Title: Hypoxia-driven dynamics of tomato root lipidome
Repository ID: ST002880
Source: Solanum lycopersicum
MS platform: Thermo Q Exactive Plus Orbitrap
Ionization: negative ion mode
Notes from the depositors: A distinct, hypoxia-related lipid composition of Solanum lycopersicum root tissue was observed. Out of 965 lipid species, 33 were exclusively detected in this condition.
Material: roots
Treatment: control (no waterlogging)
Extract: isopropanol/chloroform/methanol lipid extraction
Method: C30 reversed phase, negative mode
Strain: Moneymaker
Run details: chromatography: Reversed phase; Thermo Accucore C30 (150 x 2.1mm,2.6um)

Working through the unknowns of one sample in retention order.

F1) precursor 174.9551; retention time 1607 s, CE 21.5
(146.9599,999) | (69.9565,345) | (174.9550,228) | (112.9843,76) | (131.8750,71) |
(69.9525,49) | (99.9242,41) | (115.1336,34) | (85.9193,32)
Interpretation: Reads as inorganic or metal-containing ion. (p = 0.80)

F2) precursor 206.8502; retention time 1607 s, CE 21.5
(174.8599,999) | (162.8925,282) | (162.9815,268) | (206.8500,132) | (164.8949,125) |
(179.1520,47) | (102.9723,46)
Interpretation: Reads as inorganic or metal-containing ion. (p = 0.80)

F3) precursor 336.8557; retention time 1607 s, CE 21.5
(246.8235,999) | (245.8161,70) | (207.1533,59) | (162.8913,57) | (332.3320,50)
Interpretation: Reads as inorganic or metal-containing ion. (p = 0.80)

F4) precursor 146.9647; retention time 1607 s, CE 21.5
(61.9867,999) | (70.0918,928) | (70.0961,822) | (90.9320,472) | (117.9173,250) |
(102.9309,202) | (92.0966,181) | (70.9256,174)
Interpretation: Reads as inorganic or metal-containing ion. This scan alone may not settle the call. (p = 0.78) The spectrum may be mixed.

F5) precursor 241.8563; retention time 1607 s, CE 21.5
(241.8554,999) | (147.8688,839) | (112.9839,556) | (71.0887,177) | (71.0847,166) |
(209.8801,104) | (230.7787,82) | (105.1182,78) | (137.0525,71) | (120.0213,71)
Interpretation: Reads as inorganic or metal-containing ion. This scan alone may not settle the call. (p = 0.78)

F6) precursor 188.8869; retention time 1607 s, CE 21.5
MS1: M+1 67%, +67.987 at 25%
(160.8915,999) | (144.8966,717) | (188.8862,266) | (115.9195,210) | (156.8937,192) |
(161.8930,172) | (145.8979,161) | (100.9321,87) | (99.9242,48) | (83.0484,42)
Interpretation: Reads as inorganic or metal-containing ion. (p = 0.80)

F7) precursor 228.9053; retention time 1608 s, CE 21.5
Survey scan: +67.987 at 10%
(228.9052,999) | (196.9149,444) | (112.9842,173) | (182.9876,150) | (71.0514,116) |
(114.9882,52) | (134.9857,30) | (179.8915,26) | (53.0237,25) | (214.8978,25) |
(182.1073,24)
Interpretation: Reads as inorganic or metal-containing ion. (p = 0.80)

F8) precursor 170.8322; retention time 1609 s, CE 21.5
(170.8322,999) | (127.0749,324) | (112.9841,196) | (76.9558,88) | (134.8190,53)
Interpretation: Reads as inorganic or metal-containing ion. (p = 0.80) The spectrum may be mixed.

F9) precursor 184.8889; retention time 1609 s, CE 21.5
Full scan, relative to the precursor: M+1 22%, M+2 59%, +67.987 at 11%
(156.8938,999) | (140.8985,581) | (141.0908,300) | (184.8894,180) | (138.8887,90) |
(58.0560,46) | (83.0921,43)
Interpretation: Mass differences fit CO to 156.8938, CO2 to 140.8985.

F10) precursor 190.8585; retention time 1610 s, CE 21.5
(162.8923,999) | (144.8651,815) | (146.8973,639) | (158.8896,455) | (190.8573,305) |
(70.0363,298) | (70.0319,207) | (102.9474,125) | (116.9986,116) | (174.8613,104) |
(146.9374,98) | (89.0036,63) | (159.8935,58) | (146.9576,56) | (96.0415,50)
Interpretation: Reads as inorganic or metal-containing ion. (p = 0.80) The spectrum may be mixed.

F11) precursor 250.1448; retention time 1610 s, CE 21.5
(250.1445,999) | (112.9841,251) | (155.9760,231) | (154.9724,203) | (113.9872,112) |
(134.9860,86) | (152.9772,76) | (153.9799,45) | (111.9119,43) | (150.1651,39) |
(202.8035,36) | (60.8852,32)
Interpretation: Reads as inorganic or metal-containing ion. (p = 0.80) The spectrum may be mixed.

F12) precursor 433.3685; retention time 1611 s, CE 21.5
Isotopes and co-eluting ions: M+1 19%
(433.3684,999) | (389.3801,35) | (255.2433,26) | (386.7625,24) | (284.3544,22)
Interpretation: Ion formula probably C28H49O3-.

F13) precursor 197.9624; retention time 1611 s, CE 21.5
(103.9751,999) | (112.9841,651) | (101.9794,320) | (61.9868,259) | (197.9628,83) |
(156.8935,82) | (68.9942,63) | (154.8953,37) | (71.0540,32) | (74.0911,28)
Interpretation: Reads as inorganic or metal-containing ion. (p = 0.80)

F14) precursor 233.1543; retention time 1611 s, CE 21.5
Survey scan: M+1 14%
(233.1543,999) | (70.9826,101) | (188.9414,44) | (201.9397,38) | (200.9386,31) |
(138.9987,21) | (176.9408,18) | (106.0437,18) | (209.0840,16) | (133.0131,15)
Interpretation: Reads as inorganic or metal-containing ion. This scan alone may not settle the call. (p = 0.78)

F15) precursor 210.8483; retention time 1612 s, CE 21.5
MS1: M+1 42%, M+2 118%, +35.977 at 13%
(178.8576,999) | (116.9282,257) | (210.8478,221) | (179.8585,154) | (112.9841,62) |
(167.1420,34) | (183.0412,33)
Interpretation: Reads as inorganic or metal-containing ion. (p = 0.80)

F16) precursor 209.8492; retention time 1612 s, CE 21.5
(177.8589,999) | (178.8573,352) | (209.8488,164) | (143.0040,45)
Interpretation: Reads as inorganic or metal-containing ion. This scan alone may not settle the call. (p = 0.78)
